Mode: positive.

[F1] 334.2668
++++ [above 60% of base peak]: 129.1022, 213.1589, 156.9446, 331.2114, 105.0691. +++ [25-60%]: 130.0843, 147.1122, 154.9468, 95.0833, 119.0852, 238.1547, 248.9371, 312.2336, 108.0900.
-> Best ion formula, uncertain: C19H37NNaO2+. Another ion of the same compound would help confirm this. Much of the strong signal is not assigned to this ion. Retention time: 11.7 min.

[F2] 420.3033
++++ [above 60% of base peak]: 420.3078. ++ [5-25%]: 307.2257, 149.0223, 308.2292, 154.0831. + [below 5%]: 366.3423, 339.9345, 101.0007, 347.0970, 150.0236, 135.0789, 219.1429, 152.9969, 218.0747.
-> Best ion formula, uncertain: C23H43NNaO4+. Another ion of the same compound would help confirm this. Retention time: 11.8 min.

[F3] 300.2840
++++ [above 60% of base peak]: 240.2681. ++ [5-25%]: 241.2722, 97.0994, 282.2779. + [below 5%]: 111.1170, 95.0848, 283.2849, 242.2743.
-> Best ion formula, uncertain: C18H38NO2+. This scan alone may not settle the call. Retention time: 11.8 min.

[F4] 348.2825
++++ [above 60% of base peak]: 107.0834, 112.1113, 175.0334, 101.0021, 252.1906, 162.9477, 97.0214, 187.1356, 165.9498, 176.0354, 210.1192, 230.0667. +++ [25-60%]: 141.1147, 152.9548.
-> Best ion formula, uncertain: C20H39NNaO2+. Another ion of the same compound would help confirm this. Retention time: 11.9 min.

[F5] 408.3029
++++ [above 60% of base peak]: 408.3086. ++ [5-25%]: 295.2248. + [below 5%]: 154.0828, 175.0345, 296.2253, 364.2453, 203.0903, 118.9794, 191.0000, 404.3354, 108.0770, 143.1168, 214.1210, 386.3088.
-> Ion C22H43NNaO4+, likely [M+Na]+ of C22H43NO4; structure open. Another ion of the same compound would help confirm this. Retention time: 12.1 min.

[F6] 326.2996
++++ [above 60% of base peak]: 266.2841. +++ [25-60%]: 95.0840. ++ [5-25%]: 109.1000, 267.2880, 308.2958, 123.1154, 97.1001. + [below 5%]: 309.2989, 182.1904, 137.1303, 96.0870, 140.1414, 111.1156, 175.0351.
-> Best ion formula, uncertain: C20H40NO2+. Retention time: 12.2 min.

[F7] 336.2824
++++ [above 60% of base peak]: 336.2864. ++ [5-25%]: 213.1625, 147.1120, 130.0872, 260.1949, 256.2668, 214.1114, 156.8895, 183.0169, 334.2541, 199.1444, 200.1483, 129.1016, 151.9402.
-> The ion is C19H39NNaO2+. Another ion of the same compound would help confirm this. Retention time: 12.4 min.

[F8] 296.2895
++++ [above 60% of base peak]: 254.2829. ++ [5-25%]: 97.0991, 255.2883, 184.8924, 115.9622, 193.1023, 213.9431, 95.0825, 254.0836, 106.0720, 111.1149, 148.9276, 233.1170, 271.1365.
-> Small ions: 111.1149 C8H15+, 97.0991 C7H13+. Formula candidates: C19H38NO+ (score 0.23, explains 40%). Retention time: 12.5 min.

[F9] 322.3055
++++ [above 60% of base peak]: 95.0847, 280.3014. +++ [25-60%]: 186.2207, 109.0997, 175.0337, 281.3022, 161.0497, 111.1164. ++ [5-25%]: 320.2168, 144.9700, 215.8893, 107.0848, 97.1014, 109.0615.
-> The ion is C21H40NO+. This scan alone may not settle the call. Retention time: 12.6 min.

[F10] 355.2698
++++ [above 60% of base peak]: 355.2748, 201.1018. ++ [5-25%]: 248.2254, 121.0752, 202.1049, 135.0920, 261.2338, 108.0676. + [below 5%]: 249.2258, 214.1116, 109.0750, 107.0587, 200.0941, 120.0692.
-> Formula candidates: C23H35N2O+ (score 0.19, explains 82%). Retention time: 12.8 min.

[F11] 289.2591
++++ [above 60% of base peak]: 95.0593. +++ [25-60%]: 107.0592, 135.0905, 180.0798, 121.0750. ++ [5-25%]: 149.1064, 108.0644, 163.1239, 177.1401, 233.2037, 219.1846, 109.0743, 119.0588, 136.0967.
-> Formula candidates: C19H33N2+ (score 0.16, explains 71%). Retention time: 13.7 min.

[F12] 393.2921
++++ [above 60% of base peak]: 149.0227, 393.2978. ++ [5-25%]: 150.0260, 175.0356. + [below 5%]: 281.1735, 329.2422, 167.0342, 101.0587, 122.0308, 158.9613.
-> Ion C22H42NaO4+, likely [M+Na]+ of C22H42O4; structure open. Retention time: 14.4 min.

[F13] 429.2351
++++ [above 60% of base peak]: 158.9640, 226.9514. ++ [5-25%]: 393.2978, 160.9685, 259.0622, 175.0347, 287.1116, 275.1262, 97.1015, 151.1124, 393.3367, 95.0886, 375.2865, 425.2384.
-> Small ions: 151.1124 C10H15O+, 97.1015 C7H13+. Retention time: 14.4 min.

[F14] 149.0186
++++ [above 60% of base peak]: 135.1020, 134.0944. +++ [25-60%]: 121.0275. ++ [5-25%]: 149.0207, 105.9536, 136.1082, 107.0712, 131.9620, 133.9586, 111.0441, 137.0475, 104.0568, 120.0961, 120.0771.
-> Not annotated. Retention time: 14.5 min.

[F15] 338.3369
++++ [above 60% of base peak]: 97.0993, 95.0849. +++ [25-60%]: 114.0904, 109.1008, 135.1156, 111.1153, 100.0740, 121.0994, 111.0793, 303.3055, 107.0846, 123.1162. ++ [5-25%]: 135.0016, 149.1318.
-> Tentatively the lipid FA 22:1 amide (C22H43NO, [M+H]+). Retention time: 14.5 min.

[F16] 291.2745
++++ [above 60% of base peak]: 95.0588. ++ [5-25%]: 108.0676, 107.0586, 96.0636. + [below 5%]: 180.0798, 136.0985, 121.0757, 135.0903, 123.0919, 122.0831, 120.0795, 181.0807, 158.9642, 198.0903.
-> Formula candidates: C19H35N2+ (score 0.13, explains 73%). Retention time: 14.6 min.

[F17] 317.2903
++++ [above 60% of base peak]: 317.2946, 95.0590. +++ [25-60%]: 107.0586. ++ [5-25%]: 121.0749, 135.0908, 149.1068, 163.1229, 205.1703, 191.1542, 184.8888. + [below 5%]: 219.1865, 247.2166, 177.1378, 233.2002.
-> Best ion formula, uncertain: C21H37N2+. Retention time: 14.7 min.

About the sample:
Species: Photorhabdus or Xenorhabdus
MS platform: impact
Preparation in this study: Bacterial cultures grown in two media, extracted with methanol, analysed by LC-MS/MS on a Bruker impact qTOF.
Run details: extract: methanol; method: Bruker impact qTOF LC-MS/MS; material: bacterial culture extract
Data set: PhotoXeno Thai screen
Tags: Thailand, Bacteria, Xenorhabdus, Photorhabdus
